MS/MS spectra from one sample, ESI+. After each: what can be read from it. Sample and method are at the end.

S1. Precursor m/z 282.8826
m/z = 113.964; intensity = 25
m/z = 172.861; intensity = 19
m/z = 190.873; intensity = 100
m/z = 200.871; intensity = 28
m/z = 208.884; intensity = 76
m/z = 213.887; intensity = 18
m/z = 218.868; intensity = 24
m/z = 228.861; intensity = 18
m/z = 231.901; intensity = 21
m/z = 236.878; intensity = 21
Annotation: Likely inorganic or metal-containing ion. (p = 0.80). Observed at 16.5 min.

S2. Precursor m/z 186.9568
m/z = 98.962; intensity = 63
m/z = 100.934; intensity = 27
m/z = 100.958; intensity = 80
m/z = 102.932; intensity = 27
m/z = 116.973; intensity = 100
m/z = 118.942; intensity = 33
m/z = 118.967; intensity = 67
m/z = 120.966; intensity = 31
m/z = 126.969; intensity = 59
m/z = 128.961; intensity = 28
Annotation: Likely inorganic or metal-containing ion. A better scan would help confirm this. (p = 0.78). Observed at 16.5 min.

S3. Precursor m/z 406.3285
m/z = 113.004; intensity = 11
m/z = 136.039; intensity = 43; id = C7H6NO2+
m/z = 136.975; intensity = 11
m/z = 154.049; intensity = 19; id = C7H8NO3+
m/z = 345.063; intensity = 11
m/z = 348.169; intensity = 13
m/z = 360.323; intensity = 100; id = C24H42NO+ (loss of CH2O2)
m/z = 361.328; intensity = 30
m/z = 362.323; intensity = 11
m/z = 406.326; intensity = 46
Annotation: Ion formula probably C25H44NO3+. A better scan would help confirm this. (p = 0.74). Observed at 12.6 min.
Ranked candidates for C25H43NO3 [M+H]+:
Minaxolone, CCOC1CC2(C)C(CCC3C4CCC(C(C)=O)C4(C)CC(N(C)C)C32)CC1O 12%
none of these 88%

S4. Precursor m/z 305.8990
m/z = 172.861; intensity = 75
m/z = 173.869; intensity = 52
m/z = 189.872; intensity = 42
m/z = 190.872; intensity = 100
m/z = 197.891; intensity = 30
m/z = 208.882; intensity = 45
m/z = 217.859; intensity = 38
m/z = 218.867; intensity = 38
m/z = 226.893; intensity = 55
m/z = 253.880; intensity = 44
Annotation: Likely inorganic or metal-containing ion. (p = 0.80). Observed at 16.5 min.

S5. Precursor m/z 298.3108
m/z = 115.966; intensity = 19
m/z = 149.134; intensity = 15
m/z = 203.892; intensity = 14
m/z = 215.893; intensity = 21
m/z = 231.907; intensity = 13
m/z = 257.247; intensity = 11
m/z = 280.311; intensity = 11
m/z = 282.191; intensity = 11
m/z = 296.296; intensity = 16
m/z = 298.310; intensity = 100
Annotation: Ion formula probably C19H40NO+. Observed at 12.9 min.

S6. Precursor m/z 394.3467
m/z = 106.065; intensity = 1
m/z = 134.097; intensity = 21; id = C9H12N+
m/z = 135.098; intensity = 2
m/z = 322.251; intensity = 6; id = C23H32N+ (loss of C5H12)
m/z = 323.259; intensity = 7
m/z = 394.346; intensity = 100; id = precursor
Annotation: [M+H]+ of C28H43N, probably DODPA, CC(C)(C)CC(C)(C)c1ccc(Nc2ccc(C(C)(C)CC(C)(C)C)cc2)cc1. Likely class: Benzene and substituted derivatives. (p = 0.71). Observed at 14.1 min.
Ranked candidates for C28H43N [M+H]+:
DODPA, CC(C)(C)CC(C)(C)c1ccc(Nc2ccc(C(C)(C)CC(C)(C)C)cc2)cc1 71%
CCCCCC(C)(C)c1ccc(Nc2ccc(C(C)(C)CCCCC)cc2)cc1 12%
CCC(C)(C)C(C)(C)c1ccc(Nc2ccc(C(C)(C)C(C)(C)CC)cc2)cc1 4%
none of these 13%

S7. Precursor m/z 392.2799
m/z = 108.045; intensity = 15; id = C6H6NO+
m/z = 109.103; intensity = 5; id = C8H13+
m/z = 110.060; intensity = 14; id = C6H8NO+
m/z = 136.040; intensity = 100; id = C7H6NO2+
m/z = 137.043; intensity = 7
m/z = 154.050; intensity = 9; id = C7H8NO3+
m/z = 164.035; intensity = 5; id = C8H6NO3+
m/z = 374.268; intensity = 25; id = C23H36NO3+ (loss of H2O)
m/z = 375.271; intensity = 7
m/z = 392.279; intensity = 55; id = precursor
Annotation: Likely 5-(hexadecanoylamino)-2-hydroxybenzoic acid, CCCCCCCCCCCCCCCC(=O)Nc1ccc(O)c(C(=O)O)c1 or a close isomer (C23H37NO4, [M+H]+). Likely class: Benzene and substituted derivatives. (p = 0.74). Observed at 12.3 min.
Ranked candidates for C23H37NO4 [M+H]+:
5-(hexadecanoylamino)-2-hydroxybenzoic acid, CCCCCCCCCCCCCCCC(=O)Nc1ccc(O)c(C(=O)O)c1 74%
none of these 26%

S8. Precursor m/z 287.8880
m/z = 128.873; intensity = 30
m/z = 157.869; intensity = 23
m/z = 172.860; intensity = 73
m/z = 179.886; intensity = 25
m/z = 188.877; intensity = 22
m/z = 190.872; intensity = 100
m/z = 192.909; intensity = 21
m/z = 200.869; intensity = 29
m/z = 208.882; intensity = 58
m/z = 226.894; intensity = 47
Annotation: Likely inorganic or metal-containing ion. A better scan would help confirm this. (p = 0.73). Observed at 16.5 min.

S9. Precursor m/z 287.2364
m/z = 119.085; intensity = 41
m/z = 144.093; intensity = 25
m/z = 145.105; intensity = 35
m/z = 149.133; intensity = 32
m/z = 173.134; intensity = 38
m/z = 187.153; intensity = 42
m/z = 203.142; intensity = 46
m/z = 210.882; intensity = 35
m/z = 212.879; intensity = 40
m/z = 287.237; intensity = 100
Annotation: Ion formula probably C20H31O+. Much of the strong signal is not assigned to this ion. Observed at 12.5 min.

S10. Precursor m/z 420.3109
m/z = 108.045; intensity = 19; id = C6H6NO+
m/z = 110.061; intensity = 19; id = C6H8NO+
m/z = 136.039; intensity = 100; id = C7H6NO2+
m/z = 137.043; intensity = 14
m/z = 138.055; intensity = 14; id = C7H8NO2+
m/z = 154.051; intensity = 24; id = C7H8NO3+
m/z = 376.309; intensity = 11
m/z = 402.297; intensity = 45; id = C25H40NO3+ (loss of H2O)
m/z = 403.306; intensity = 8
m/z = 420.311; intensity = 94; id = precursor
Annotation: Likely 2-hydroxy-5-(octadecanoylamino)benzoic acid, CCCCCCCCCCCCCCCCCC(=O)Nc1ccc(O)c(C(=O)O)c1 or a close isomer (C25H41NO4, [M+H]+). (p = 0.73). Observed at 13.1 min.
Ranked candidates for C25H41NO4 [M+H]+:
2-hydroxy-5-(octadecanoylamino)benzoic acid, CCCCCCCCCCCCCCCCCC(=O)Nc1ccc(O)c(C(=O)O)c1 73%
none of these 27%

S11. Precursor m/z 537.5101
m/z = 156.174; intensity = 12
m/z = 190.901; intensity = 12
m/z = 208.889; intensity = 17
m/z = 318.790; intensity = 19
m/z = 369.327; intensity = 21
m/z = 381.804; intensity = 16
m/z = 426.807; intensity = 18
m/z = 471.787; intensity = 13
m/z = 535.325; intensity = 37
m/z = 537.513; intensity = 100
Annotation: Low-mass fragments fit 156.174 C10H22N+. Formula: undetermined. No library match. Observed at 14.7 min.

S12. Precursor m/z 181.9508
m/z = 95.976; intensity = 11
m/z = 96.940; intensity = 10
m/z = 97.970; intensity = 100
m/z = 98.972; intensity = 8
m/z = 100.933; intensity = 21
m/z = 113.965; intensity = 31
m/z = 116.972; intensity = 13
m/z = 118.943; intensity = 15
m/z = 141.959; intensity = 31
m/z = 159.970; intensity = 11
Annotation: Likely inorganic or metal-containing ion. (p = 0.80). Observed at 16.6 min.

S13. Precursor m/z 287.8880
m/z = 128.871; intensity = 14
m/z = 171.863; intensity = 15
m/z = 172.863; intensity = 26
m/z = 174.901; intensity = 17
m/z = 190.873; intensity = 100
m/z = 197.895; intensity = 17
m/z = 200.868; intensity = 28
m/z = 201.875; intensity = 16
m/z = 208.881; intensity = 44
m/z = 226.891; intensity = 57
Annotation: Likely inorganic or metal-containing ion. A better scan would help confirm this. (p = 0.75). Observed at 16.6 min.

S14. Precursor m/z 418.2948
m/z = 134.023; intensity = 22; id = C7H4NO2+
m/z = 136.040; intensity = 100; id = C7H6NO2+
m/z = 152.035; intensity = 37; id = C7H6NO3+
m/z = 154.050; intensity = 37; id = C7H8NO3+
m/z = 204.066; intensity = 26; id = C11H10NO3+
m/z = 218.082; intensity = 19; id = C12H12NO3+
m/z = 246.110; intensity = 23; id = C14H16NO3+
m/z = 278.137; intensity = 20; id = C15H20NO4+
m/z = 400.283; intensity = 24; id = C25H38NO3+ (loss of H2O)
m/z = 418.292; intensity = 42; id = precursor
Annotation: Ion formula C25H40NO4+; adduct and structure open. Likely class: Benzene and substituted derivatives. A better scan would help confirm this. (p = 0.98). Observed at 12.4 min.

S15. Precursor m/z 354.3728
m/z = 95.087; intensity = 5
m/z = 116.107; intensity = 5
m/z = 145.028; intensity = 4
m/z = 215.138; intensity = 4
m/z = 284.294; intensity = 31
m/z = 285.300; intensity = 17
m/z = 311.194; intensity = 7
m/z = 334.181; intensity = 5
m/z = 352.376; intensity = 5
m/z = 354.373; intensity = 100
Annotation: Likely formula C23H47NO ([M+H]+, ion C23H48NO+). Observed at 13.8 min.

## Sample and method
Organism or sample type: Homo sapiens
Mass spectrometer: maXis
Study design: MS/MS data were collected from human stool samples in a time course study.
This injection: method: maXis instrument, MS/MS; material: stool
Dataset: Human Stool Study from Human Stool
Repository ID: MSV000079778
